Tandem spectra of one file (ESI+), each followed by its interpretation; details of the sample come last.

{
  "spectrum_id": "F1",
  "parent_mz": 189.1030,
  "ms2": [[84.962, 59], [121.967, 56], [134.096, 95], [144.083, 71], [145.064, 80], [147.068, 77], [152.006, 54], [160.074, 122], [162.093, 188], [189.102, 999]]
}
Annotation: Precursor loses HCN to 162.093, CH3NO to 144.083. No confident formula. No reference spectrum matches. Retention time: 68 s.

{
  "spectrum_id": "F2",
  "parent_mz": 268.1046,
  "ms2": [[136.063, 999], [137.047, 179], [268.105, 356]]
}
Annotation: Ion C10H14N5O4+, likely [M+H]+ of C10H13N5O4; structure open. Retention time: 51 s.
Candidates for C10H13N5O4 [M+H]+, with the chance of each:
Adenosine, Nc1ncnc2c1ncn2C1OC(CO)C(O)C1O, p=0.38
2-(hydroxymethyl)-5-(2-imino-1H-purin-9-yl)oxolane-3,4-diol, N=c1nc2c(c[nH]1)ncn2C1OC(CO)C(O)C1O, p=0.05
Nc1nncc2c1ncn2C1OC(CO)C(O)C1O, p=0.03
other, p=0.54
Peak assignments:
136.063 = C5H6N5+
137.047 = C5H5N4O+
268.105 = precursor

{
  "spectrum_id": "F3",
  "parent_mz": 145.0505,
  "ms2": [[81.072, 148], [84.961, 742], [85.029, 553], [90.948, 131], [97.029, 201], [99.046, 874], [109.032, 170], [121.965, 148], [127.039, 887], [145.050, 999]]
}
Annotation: Precursor loses CH2O2 to 99.046, C2H4O2 to 85.029. Fragments with one fitting formula: 97.029 C5H5O2+, 85.029 C4H5O2+. No confident formula. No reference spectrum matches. Retention time: 47 s.

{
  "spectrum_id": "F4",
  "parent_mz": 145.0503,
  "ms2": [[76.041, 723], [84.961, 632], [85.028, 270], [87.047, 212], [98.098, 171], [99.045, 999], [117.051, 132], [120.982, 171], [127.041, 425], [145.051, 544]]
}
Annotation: Precursor loses H2O to 127.041, CH2O2 to 99.045. Fragments with one fitting formula: 99.045 C5H7O2+, 85.028 C4H5O2+. No confident formula. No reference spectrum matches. Retention time: 54 s.

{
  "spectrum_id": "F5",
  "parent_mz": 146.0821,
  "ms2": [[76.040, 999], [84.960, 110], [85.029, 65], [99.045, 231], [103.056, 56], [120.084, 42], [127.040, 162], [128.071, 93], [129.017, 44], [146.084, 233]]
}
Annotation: Fragments with one fitting formula: 99.045 C5H7O2+, 85.029 C4H5O2+, 76.040 C2H6NO2+. No confident formula. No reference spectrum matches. Retention time: 70 s.

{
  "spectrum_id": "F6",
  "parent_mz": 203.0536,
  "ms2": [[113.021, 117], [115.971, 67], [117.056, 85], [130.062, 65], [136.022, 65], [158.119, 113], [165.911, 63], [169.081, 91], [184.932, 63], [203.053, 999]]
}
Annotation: Fragments with one fitting formula: 117.056 C5H9O3+. No confident formula. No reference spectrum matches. Retention time: 52 s.

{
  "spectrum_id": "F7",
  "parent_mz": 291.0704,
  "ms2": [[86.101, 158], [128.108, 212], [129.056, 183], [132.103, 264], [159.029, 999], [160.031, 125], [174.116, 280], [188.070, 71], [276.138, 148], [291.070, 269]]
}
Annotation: Best ion formula, uncertain: C10H12N4NaO5+. This ion alone may not settle the call. Retention time: 66 s.

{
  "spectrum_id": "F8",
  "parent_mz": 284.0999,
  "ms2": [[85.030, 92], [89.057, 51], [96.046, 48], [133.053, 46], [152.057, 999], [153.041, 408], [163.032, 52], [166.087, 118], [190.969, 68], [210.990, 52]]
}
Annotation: Ion C10H14N5O5+, likely [M+H]+ of C10H13N5O5; structure open. Retention time: 70 s.
Candidates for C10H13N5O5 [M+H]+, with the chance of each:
Guanosine, Nc1nc2c(ncn2C2OC(CO)C(O)C2O)c(=O)[nH]1, p=0.38
Crotonoside, Nc1nc(O)nc2c1ncn2C1OC(CO)C(O)C1O, p=0.03
other, p=0.59
Peak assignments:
85.030 = C4H5O2+
96.046 = C5H6NO+
152.057 = C5H6N5O+
153.041 = C5H5N4O2+

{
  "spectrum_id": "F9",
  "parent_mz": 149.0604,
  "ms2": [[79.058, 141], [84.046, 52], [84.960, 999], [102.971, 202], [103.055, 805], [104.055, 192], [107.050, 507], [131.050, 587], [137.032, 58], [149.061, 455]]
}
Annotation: Ion C9H9O2+, likely [M+H]+ of C9H8O2; structure open. Retention time: 63 s.
Peak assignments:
103.055 = C8H7+ (loss of CH2O2)
107.050 = C7H7O+ (loss of C2H2O)
131.050 = C9H7O+ (loss of H2O)
149.061 = precursor

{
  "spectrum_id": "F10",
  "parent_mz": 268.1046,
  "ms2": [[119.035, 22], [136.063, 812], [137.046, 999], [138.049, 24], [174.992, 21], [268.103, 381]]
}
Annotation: [M+H]+ of C10H13N5O4, probably Adenosine, Nc1ncnc2c1ncn2C1OC(CO)C(O)C1O. Likely class: Purine nucleosides. Retention time: 49 s.
Candidates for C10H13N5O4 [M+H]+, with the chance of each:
Adenosine, Nc1ncnc2c1ncn2C1OC(CO)C(O)C1O, p=0.80
other, p=0.20
Peak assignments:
136.063 = C5H6N5+ protonated adenine
137.046 = C5H5N4O+
268.103 = precursor

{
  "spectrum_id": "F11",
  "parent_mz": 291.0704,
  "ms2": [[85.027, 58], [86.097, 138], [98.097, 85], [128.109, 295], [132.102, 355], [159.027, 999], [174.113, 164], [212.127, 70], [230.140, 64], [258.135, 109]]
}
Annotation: Best ion formula, uncertain: C10H12N4NaO5+. This ion alone may not settle the call. Retention time: 67 s.

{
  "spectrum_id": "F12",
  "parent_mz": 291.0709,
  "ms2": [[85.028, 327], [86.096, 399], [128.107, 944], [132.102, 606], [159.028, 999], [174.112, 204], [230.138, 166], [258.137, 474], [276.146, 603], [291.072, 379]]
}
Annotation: Best ion formula, uncertain: C10H12N4NaO5+. This ion alone may not settle the call. Retention time: 69 s.

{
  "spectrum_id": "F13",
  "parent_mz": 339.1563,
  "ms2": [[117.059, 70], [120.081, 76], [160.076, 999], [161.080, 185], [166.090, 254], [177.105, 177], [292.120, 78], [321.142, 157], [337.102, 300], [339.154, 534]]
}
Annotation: Precursor loses C6H10O5 to 177.105. Fragments with one fitting formula: 120.081 C8H10N+. No confident formula. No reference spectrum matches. Retention time: 69 s.

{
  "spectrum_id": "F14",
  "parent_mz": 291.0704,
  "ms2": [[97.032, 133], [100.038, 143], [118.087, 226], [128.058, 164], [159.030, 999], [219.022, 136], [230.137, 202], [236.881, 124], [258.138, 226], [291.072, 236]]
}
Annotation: Best ion formula, uncertain: C10H12N4NaO5+. A better scan would help confirm this. Retention time: 60 s.

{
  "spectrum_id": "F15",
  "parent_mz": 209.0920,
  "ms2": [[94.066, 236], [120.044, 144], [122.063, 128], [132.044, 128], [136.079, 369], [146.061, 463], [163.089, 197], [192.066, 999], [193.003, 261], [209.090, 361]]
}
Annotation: [M+H]+ of C10H12N2O3; best candidate, uncertain: Kynurenine, Nc1ccccc1C(=O)CC(N)C(=O)O. The call may need more than this one scan. Retention time: 70 s.
Candidates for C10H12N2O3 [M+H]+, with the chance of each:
Kynurenine, Nc1ccccc1C(=O)CC(N)C(=O)O, p=0.66
other, p=0.34
Peak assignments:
94.066 = C6H8N+
132.044 = C8H6NO+ (loss of C2H7NO2)
146.061 = C9H8NO+ (loss of CH5NO2)
192.066 = C10H10NO3+ (loss of NH3)

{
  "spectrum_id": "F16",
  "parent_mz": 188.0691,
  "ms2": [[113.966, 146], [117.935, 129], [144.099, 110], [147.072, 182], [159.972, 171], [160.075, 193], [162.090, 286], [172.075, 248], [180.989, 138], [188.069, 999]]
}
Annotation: Best ion formula, uncertain: C9H11NNaO2+. This ion alone may not settle the call. Much of the strong signal is not assigned to this ion. Retention time: 66 s.

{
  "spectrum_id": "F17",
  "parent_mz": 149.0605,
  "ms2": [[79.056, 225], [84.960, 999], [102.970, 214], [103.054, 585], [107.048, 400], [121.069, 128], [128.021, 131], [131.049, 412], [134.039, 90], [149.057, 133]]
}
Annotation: Best ion formula, uncertain: C9H9O2+. A better scan would help confirm this. Retention time: 66 s.

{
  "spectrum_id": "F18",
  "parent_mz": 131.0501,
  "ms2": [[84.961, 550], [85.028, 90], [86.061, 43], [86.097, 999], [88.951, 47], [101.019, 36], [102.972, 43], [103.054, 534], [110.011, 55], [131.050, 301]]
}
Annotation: Fragments with one fitting formula: 103.054 C8H7+. No confident formula. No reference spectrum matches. Retention time: 70 s.

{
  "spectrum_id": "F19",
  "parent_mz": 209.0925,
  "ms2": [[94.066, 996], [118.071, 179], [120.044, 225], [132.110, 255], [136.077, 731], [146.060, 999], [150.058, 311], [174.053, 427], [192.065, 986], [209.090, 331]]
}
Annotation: The ion is C10H13N2O3+. A better scan would help confirm this. Retention time: 55 s.

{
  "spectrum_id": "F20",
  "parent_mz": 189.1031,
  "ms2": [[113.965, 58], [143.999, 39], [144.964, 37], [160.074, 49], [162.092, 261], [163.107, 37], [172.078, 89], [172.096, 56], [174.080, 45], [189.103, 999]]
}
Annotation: Precursor loses NH3 to 172.078, HCN to 162.092. No confident formula. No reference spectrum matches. Retention time: 69 s.

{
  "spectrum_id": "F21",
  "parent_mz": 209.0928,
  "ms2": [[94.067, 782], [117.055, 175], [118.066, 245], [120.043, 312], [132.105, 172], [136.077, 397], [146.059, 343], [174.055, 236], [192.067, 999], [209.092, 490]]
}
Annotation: Ion C10H13N2O3+, likely [M+H]+ of C10H12N2O3; structure open. A better scan would help confirm this. Retention time: 59 s.
Candidates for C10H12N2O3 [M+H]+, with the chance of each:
Kynurenine, Nc1ccccc1C(=O)CC(N)C(=O)O, p=0.25
other, p=0.75
Peak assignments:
94.067 = C6H8N+
117.055 = C5H9O3+ (loss of C5H4N2)
118.066 = C8H8N+ (loss of C2H5NO3)
136.077 = C8H10NO+ (loss of C2H3NO2)
192.067 = C10H10NO3+ (loss of NH3)
209.092 = precursor

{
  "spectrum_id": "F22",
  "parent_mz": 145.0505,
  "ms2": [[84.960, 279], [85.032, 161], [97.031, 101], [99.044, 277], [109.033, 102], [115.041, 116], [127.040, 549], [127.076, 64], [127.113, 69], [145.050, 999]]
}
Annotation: Precursor loses H2O to 127.040, CH2O to 115.041. Fragments with one fitting formula: 127.040 C6H7O3+. No confident formula. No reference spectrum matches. Retention time: 41 s.

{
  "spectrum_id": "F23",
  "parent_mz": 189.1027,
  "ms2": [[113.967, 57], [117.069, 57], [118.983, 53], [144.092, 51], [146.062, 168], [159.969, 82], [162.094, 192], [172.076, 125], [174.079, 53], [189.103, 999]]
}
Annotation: Best ion formula, uncertain: C11H13N2O+. Retention time: 70 s.

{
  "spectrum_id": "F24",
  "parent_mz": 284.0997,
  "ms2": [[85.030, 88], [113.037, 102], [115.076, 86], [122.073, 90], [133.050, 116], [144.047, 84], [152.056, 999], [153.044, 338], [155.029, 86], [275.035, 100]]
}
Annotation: Ion C10H14N5O5+, likely [M+H]+ of C10H13N5O5; structure open. Likely class: Purine nucleosides. Retention time: 50 s.
Candidates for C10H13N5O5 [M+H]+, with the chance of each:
Guanosine, Nc1nc2c(ncn2C2OC(CO)C(O)C2O)c(=O)[nH]1, p=0.18
Crotonoside, Nc1nc(O)nc2c1ncn2C1OC(CO)C(O)C1O, p=0.04
other, p=0.78
Peak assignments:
115.076 = C6H11O2+
133.050 = C5H9O4+
152.056 = C4H10NO5+
153.044 = C7H7NO3+•

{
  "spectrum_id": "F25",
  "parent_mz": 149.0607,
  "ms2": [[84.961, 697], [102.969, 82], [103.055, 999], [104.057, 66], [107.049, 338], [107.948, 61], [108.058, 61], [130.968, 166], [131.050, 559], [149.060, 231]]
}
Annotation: Precursor loses H2O to 131.050, CH2O2 to 103.055. Fragments with one fitting formula: 103.055 C8H7+. No confident formula. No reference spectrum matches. Retention time: 65 s.

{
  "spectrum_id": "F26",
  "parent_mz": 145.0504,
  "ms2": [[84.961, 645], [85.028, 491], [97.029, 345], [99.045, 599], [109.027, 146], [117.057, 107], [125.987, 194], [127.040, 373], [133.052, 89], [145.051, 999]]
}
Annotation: Precursor loses H2O to 127.040, CO to 117.057, CH2O2 to 99.045. Fragments with one fitting formula: 127.040 C6H7O3+, 99.045 C5H7O2+, 97.029 C5H5O2+. No confident formula. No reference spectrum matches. Retention time: 52 s.

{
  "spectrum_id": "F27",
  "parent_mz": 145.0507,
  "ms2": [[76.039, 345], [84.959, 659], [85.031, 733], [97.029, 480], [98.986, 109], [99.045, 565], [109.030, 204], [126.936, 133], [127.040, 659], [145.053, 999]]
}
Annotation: Precursor loses H2O to 127.040, 2 H2O to 109.030, CH2O2 to 99.045, C2H4O2 to 85.031. Fragments with one fitting formula: 127.040 C6H7O3+, 97.029 C5H5O2+. No confident formula. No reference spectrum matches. Retention time: 53 s.

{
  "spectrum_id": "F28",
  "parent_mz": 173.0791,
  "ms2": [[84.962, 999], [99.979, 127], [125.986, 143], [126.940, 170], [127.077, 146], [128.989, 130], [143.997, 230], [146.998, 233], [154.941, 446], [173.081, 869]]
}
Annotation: Likely inorganic or metal-containing ion. A better scan would help confirm this. Retention time: 49 s.

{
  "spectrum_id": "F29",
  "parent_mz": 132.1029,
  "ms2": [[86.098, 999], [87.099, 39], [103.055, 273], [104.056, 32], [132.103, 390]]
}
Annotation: Precursor loses CH2O2 to 86.098. No confident formula. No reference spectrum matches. Retention time: 63 s.

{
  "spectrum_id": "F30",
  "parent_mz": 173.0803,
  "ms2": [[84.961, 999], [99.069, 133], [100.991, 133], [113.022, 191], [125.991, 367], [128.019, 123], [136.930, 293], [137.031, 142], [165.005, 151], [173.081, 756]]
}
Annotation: Likely inorganic or metal-containing ion. A better scan would help confirm this. Retention time: 51 s.

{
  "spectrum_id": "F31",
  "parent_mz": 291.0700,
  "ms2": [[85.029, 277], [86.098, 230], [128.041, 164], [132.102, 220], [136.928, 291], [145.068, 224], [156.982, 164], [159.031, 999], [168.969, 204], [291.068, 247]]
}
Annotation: Best ion formula, uncertain: C10H12N4NaO5+. A better scan would help confirm this. Retention time: 61 s.

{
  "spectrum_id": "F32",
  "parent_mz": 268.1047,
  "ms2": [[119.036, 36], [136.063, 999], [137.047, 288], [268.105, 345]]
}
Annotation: [M+H]+ of C10H13N5O4, probably Adenosine, Nc1ncnc2c1ncn2C1OC(CO)C(O)C1O. Likely class: Purine nucleosides. Retention time: 50 s.
Candidates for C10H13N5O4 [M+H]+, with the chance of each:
Adenosine, Nc1ncnc2c1ncn2C1OC(CO)C(O)C1O, p=0.84
other, p=0.16
Peak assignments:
136.063 = C5H6N5+ protonated adenine
137.047 = C5H5N4O+
268.105 = precursor

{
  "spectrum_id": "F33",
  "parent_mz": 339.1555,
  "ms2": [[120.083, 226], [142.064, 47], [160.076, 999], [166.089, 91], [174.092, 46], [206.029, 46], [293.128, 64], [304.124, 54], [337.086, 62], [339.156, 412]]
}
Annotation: Best ion formula, uncertain: C16H23N2O6+. Retention time: 70 s.
Candidates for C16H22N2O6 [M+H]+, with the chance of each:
Oc1ccc2[nH]cc(CCNCC3(O)OCC(O)C(O)C3O)c2c1, p=0.05
Desoxyfructo-serotonin, O=C(CNCCc1c[nH]c2ccc(O)cc12)C(O)C(O)C(O)CO, p=0.05
other, p=0.90
Peak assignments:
160.076 = C10H10NO+
174.092 = C11H12NO+
339.156 = precursor

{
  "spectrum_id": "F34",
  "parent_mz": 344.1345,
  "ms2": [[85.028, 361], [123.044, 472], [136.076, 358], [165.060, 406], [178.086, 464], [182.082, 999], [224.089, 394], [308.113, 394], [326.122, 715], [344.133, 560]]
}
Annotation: Precursor loses C6H10O5 to 182.082. Fragments with one fitting formula: 85.028 C4H5O2+. No confident formula. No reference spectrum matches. Retention time: 45 s.

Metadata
Species: Mus musculus
Acquired on: maXis 4G
Preparation in this study: Plasma extracted with 100% methanol, lyophilized, resuspended in 50:50 methanol:water; undiluted and 10x dilution injected; LC-MS/MS on maXis 4G qTOF.
Material: peripheral blood plasma
Extract: methanol
Dose: undiluted
Setting: germ-free
Study: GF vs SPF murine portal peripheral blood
